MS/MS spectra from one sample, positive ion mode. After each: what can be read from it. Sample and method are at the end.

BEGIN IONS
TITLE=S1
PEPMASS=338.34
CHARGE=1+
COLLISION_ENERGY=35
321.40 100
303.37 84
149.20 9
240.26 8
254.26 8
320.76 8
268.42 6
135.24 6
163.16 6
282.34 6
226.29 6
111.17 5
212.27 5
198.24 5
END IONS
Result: Best ion formula, uncertain: C22H44NO+. This spectrum alone may not be enough to confirm it. RT 41.7 min.

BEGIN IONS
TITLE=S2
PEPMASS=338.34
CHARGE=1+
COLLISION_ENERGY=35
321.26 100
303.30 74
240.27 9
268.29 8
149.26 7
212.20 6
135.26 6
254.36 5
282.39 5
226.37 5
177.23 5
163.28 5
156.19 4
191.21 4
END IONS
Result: Best ion formula, uncertain: C22H44NO+. This spectrum alone may not be enough to confirm it. RT 41.7 min.

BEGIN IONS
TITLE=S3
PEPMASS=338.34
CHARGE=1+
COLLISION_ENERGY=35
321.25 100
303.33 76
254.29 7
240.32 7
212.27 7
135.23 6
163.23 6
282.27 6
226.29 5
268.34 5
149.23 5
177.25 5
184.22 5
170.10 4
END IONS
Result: Best ion formula, uncertain: C22H44NO+. This spectrum alone may not be enough to confirm it. RT 41.7 min.

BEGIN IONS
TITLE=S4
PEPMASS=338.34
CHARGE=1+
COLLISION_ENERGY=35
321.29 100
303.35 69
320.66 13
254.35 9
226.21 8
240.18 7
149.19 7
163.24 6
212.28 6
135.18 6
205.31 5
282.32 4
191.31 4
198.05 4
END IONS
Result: Best ion formula, uncertain: C22H44NO+. This spectrum alone may not be enough to confirm it. RT 41.7 min.

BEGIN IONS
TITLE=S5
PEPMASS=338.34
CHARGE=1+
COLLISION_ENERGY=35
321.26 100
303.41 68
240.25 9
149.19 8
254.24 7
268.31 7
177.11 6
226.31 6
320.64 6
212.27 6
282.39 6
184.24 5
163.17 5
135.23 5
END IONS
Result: Best ion formula, uncertain: C22H44NO+. This spectrum alone may not be enough to confirm it. RT 41.8 min.

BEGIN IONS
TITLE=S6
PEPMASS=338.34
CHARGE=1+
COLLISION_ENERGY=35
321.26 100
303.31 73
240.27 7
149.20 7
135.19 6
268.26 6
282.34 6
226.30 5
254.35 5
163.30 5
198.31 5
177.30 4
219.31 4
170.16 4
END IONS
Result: Best ion formula, uncertain: C22H44NO+. This spectrum alone may not be enough to confirm it. RT 41.8 min.

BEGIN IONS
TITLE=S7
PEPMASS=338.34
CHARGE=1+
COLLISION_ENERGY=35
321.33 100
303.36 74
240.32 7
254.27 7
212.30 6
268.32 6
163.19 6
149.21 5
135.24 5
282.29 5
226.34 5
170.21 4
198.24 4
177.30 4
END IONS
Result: Best ion formula, uncertain: C22H44NO+. This spectrum alone may not be enough to confirm it. RT 41.9 min.

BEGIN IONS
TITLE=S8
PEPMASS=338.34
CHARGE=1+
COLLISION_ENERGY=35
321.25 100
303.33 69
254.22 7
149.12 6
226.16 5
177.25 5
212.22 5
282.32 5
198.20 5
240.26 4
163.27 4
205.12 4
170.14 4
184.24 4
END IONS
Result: Best ion formula, uncertain: C22H44NO+. This spectrum alone may not be enough to confirm it. RT 41.9 min.

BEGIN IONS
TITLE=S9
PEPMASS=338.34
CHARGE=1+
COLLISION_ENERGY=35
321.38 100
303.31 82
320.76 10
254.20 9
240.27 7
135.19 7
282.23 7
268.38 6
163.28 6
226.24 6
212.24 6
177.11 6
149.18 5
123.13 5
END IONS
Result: Best ion formula, uncertain: C22H44NO+. This spectrum alone may not be enough to confirm it. RT 41.9 min.

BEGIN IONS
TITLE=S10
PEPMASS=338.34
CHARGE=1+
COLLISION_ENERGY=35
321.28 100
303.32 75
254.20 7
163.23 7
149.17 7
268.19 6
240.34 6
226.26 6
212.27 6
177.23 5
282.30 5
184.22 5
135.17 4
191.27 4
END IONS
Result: Best ion formula, uncertain: C22H44NO+. This spectrum alone may not be enough to confirm it. RT 42.0 min.

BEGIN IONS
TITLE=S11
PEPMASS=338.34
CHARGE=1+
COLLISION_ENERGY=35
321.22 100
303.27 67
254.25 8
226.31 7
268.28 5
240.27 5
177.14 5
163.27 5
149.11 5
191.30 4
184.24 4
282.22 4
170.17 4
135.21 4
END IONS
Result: Best ion formula, uncertain: C22H44NO+. This spectrum alone may not be enough to confirm it. RT 42.0 min.

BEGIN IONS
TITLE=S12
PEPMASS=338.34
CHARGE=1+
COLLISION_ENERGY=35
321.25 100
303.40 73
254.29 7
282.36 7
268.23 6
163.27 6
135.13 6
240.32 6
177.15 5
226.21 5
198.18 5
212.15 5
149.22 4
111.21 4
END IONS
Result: Best ion formula, uncertain: C22H44NO+. This spectrum alone may not be enough to confirm it. RT 42.0 min.

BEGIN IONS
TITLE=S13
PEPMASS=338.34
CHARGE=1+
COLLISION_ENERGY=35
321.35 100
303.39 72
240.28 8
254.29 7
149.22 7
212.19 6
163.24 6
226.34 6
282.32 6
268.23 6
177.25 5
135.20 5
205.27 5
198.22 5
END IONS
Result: Best ion formula, uncertain: C22H44NO+. This spectrum alone may not be enough to confirm it. RT 42.1 min.

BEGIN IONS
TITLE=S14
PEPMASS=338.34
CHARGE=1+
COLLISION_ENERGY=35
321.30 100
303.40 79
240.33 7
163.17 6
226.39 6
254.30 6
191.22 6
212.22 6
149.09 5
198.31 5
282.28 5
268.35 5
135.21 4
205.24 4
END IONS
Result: Best ion formula, uncertain: C22H44NO+. This spectrum alone may not be enough to confirm it. RT 42.1 min.

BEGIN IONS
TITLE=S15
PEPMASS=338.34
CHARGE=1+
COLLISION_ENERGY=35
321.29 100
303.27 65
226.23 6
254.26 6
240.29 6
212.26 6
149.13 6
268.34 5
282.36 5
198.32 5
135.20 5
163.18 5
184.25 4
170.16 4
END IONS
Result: Best ion formula, uncertain: C22H44NO+. This spectrum alone may not be enough to confirm it. RT 42.1 min.

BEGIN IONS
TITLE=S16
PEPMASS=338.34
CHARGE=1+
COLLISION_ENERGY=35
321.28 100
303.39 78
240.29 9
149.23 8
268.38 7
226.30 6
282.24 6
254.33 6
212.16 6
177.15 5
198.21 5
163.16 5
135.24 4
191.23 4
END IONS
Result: Best ion formula, uncertain: C22H44NO+. This spectrum alone may not be enough to confirm it. RT 42.2 min.

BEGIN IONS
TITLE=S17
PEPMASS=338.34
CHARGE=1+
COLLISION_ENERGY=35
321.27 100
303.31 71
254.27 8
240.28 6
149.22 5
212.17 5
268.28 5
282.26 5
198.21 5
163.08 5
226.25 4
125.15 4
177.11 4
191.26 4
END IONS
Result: Best ion formula, uncertain: C22H44NO+. This spectrum alone may not be enough to confirm it. RT 42.3 min.

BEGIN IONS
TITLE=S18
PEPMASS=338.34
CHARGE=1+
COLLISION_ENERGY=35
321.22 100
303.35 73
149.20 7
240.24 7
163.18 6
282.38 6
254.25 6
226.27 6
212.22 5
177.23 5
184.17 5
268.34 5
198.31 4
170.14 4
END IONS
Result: Best ion formula, uncertain: C22H44NO+. This spectrum alone may not be enough to confirm it. RT 42.4 min.

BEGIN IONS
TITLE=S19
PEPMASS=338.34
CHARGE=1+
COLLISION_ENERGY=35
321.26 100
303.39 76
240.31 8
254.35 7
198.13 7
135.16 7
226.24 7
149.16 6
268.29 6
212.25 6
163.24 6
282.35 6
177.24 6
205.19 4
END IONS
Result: Best ion formula, uncertain: C22H44NO+. This spectrum alone may not be enough to confirm it. RT 42.4 min.

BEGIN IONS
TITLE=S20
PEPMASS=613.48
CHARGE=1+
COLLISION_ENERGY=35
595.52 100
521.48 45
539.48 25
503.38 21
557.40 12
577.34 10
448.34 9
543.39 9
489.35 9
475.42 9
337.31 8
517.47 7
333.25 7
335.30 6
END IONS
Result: Best ion formula, uncertain: C39H65O5+. This spectrum alone may not be enough to confirm it. RT 44.0 min.

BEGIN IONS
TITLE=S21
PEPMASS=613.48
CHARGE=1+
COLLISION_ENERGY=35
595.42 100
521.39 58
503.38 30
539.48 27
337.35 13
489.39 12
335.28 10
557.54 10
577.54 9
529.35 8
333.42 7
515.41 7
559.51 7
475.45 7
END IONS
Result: Best ion formula, uncertain: C39H65O5+. This spectrum alone may not be enough to confirm it. RT 44.0 min.

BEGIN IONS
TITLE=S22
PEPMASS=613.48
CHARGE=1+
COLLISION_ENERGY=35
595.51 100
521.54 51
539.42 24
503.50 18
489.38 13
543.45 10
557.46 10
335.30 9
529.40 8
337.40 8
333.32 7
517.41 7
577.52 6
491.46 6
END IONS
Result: Best ion formula, uncertain: C39H65O5+. This spectrum alone may not be enough to confirm it. RT 44.1 min.

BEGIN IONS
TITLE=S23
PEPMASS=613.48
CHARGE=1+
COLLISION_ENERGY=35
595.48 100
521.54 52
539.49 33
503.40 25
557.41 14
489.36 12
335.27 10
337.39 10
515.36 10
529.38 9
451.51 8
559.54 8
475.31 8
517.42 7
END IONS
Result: Best ion formula, uncertain: C39H65O5+. This spectrum alone may not be enough to confirm it. RT 44.1 min.

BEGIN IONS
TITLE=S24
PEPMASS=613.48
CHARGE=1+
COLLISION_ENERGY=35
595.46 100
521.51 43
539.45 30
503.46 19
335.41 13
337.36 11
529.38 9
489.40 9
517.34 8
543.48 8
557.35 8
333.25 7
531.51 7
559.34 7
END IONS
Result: Best ion formula, uncertain: C39H65O5+. This spectrum alone may not be enough to confirm it. RT 44.1 min.

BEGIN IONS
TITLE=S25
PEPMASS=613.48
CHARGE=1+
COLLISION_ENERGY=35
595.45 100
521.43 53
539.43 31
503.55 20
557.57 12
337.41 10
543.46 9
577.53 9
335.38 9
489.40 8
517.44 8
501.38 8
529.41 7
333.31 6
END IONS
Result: Best ion formula, uncertain: C39H65O5+. This spectrum alone may not be enough to confirm it. RT 44.2 min.

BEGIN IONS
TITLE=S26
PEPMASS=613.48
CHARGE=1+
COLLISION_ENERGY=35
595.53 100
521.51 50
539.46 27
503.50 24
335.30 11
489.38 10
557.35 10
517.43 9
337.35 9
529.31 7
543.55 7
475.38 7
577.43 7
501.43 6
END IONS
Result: Best ion formula, uncertain: C39H65O5+. This spectrum alone may not be enough to confirm it. RT 44.2 min.

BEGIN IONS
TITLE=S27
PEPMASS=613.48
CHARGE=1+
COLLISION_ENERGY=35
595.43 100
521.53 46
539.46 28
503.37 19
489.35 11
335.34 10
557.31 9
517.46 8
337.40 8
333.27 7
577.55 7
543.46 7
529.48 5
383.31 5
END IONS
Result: Best ion formula, uncertain: C39H65O5+. This spectrum alone may not be enough to confirm it. RT 44.3 min.

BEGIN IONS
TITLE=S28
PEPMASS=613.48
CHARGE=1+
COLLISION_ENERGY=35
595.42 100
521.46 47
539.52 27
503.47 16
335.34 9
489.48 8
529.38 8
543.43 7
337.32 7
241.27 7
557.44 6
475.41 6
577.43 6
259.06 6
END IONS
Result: Best ion formula, uncertain: C39H65O5+. This spectrum alone may not be enough to confirm it. RT 44.3 min.

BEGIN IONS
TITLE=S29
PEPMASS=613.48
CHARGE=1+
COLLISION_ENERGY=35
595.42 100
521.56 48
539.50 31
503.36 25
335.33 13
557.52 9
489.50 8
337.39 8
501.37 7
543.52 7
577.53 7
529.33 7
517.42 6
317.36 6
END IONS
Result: Best ion formula, uncertain: C39H65O5+. This spectrum alone may not be enough to confirm it. RT 44.3 min.

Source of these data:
Organism listed for the study: Brassica oleracea var. capitata
Instrument: LTQ-FT (Thermo Fisher Scientific)
This injection: treatment: 6t compost; organism: Brassica oleracea var. capitata; cultivar: YR Seisyun
Project: Effect of compost for cabbage metabolites
